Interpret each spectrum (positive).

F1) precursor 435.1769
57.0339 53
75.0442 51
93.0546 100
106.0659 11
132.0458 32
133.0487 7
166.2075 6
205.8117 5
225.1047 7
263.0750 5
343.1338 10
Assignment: Ion formula probably C21H27N2O8+. (p = 0.63). Eluted at 164 s.
Structure candidates for C21H26N2O8 [M+H]+, most likely first: 0.18 O=C(Nc1ccc(Cc2ccc(NC(=O)OCC(O)CO)cc2)cc1)OCC(O)CO (in silico); 0.82 not listed

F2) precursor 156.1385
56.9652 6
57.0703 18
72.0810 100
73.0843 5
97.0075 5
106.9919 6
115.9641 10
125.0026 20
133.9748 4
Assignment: C9H18NO+; most likely C9H17NO as [M+H]+. No structure assigned. (p = 0.78). Eluted at 166 s.

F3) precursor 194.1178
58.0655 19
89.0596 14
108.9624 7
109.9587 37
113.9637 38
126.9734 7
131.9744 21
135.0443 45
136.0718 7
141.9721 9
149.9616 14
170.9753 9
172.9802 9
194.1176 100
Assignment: Mass differences fit C3H9N to 135.0443. Peaks explained: 135.0443 C8H7O2+, 58.0655 C3H8N+. Ion formula probably C11H16NO2+. Eluted at 167 s.

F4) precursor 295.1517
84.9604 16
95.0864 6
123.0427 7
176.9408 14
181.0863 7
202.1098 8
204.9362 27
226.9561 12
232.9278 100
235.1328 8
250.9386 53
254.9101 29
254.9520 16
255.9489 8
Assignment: Likely inorganic or metal-containing ion. (p = 0.80). Eluted at 168 s.

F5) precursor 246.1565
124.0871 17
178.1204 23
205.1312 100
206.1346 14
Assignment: Ion formula probably C12H21N3NaO+. Another ion of the same compound would help confirm this. (p = 0.65). Eluted at 168 s.

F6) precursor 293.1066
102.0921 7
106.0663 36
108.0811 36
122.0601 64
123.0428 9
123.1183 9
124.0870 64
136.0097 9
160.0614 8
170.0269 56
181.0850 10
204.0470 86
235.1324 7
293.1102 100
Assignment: Candidate ion formulas, none certain: C13H17N4O2S+, score 0.48. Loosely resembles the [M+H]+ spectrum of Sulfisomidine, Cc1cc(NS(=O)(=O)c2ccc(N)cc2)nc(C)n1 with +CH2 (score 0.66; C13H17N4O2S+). Eluted at 168 s.

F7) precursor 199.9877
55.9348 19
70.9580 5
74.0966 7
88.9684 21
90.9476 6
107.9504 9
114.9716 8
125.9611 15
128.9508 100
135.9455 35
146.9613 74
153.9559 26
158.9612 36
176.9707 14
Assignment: Likely inorganic or metal-containing ion. (p = 0.80). Eluted at 169 s.

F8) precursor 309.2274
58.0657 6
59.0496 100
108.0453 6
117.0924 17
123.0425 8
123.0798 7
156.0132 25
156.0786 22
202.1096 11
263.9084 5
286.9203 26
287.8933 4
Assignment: Tentatively PPG (5), CC(O)COC(C)COC(C)COC(C)COC(C)CO (C15H32O6, [M+H]+). This scan alone may not settle the call. (p = 0.55). Eluted at 170 s.
Structure candidates for C15H32O6 [M+H]+, most likely first: 0.55 PPG (5), CC(O)COC(C)COC(C)COC(C)COC(C)CO; 0.03 CC(O)COCC(C)OC(C)COCC(C)OC(C)CO; 0.42 not listed

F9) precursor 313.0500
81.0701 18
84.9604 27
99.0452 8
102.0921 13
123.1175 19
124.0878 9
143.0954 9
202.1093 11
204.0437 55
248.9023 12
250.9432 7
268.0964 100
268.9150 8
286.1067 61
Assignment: Ion formula probably C12H14ClN4O2S+. This scan alone may not settle the call. Much of the strong signal is not assigned to this ion. Eluted at 170 s.

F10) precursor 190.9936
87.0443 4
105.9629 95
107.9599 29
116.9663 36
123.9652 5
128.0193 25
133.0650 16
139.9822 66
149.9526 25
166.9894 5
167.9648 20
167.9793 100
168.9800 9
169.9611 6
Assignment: Likely inorganic or metal-containing ion. (p = 0.80). Eluted at 172 s.

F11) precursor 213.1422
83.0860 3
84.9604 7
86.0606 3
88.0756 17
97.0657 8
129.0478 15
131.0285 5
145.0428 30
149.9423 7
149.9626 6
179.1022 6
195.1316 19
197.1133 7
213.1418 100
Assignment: Mass differences fit H2O to 195.1316. Eluted at 172 s.

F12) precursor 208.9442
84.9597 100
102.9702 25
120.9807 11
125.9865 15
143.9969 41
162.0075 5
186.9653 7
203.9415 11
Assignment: Likely inorganic or metal-containing ion. (p = 0.80). Eluted at 173 s.

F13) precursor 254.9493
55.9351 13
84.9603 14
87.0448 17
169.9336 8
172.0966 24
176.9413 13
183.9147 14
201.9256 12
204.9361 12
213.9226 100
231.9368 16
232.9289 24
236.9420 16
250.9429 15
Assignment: Likely inorganic or metal-containing ion. This scan alone may not settle the call. (p = 0.78). Eluted at 175 s.

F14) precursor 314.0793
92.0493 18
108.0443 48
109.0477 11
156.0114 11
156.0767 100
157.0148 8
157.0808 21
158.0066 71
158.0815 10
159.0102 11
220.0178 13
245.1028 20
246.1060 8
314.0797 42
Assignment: No annotation. Eluted at 178 s.

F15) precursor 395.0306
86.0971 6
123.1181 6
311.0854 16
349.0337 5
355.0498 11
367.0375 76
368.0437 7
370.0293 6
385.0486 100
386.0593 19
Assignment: Mass differences fit CO to 367.0375. Eluted at 178 s.

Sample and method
Instrument: Q Exactive
Study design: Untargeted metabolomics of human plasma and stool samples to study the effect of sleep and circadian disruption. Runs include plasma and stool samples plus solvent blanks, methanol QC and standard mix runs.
Run type: blank
Method: C18 RP-UHPLC, positive mode, Q Exactive
Title: ONR HumanStudy
Keywords: Sleep
Repository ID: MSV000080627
